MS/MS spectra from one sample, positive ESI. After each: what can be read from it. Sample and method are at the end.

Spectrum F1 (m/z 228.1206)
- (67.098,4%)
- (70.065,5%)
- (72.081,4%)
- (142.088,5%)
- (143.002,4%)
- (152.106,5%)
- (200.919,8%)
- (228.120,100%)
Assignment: Composition C9H19NNaO4+; not identified further. Another ion of the same compound would help confirm this. tR 35 s.

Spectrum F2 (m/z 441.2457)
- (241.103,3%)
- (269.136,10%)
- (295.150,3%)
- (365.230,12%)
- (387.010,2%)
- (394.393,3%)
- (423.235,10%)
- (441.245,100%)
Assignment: Neutral losses: H2O to 423.235. tR 263 s.

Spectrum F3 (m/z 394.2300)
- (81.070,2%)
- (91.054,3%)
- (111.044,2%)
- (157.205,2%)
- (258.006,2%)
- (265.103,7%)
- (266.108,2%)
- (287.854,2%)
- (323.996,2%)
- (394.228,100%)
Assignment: By mass alone: 91.054 C7H7+, 81.070 C6H9+. tR 283 s.

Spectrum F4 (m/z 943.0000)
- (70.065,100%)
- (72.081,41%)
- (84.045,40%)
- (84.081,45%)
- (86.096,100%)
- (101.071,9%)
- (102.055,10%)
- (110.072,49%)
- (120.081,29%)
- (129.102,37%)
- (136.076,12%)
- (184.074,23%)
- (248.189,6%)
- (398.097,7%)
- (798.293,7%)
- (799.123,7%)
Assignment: By mass alone: 136.076 C8H10NO+, 129.102 C6H13N2O+, 120.081 C8H10N+, 110.072 C5H8N3+, 102.055 C4H8NO2+, 101.071 C4H9N2O+, 86.096 C5H12N+, 84.081 C5H10N+, 84.045 C4H6NO+, 72.081 C4H10N+, 70.065 C4H8N+. tR 285 s.

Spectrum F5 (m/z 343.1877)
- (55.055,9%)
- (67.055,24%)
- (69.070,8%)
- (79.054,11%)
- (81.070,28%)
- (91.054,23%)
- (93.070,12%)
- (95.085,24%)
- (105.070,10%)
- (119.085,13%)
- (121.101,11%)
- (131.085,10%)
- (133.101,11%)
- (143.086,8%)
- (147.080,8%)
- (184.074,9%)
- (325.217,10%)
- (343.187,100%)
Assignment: By mass alone: 143.086 C11H11+, 133.101 C10H13+, 131.085 C10H11+, 121.101 C9H13+, 119.085 C9H11+, 105.070 C8H9+, 95.085 C7H11+, 93.070 C7H9+, 91.054 C7H7+, 81.070 C6H9+, 79.054 C6H7+, 69.070 C5H9+, 67.055 C5H7+, 55.055 C4H7+. Tentative formulas, best first: C14H32O7P+ 0.19; C19H28NaO4+ 0.14. tR 364 s.

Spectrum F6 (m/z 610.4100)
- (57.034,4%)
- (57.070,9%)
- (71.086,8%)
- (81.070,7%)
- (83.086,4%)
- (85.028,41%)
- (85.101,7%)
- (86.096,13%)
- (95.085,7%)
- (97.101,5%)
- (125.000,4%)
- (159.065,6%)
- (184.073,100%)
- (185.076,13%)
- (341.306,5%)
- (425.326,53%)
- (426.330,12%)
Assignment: By mass alone: 159.065 C7H11O4+, 97.101 C7H13+, 95.085 C7H11+, 86.096 C5H12N+, 85.101 C6H13+, 85.028 C4H5O2+, 81.070 C6H9+, 71.086 C5H11+, 57.070 C4H9+. tR 421 s.

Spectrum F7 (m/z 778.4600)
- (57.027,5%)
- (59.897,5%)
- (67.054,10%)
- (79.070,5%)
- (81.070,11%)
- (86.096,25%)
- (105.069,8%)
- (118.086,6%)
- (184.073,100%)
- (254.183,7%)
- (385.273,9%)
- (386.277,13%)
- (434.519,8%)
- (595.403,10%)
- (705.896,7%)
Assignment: By mass alone: 118.086 C5H12NO2+, 105.069 C8H9+, 86.096 C5H12N+, 81.070 C6H9+, 67.054 C5H7+. tR 459 s.

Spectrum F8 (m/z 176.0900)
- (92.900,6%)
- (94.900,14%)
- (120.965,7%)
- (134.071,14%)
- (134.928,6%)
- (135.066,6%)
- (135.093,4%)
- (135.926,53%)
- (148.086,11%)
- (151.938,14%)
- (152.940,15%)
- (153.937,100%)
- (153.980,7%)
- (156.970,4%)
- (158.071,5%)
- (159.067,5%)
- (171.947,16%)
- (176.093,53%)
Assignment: Not annotated. tR 713 s.

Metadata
Species: Mus musculus
Instrument: Q Exactive
Preparation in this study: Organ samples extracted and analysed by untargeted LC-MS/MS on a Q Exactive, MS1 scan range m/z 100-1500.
Run details: sex: female; material: heart
Dataset: ABX 3D Mouse Plates 22-28
Tags: 3DMouse
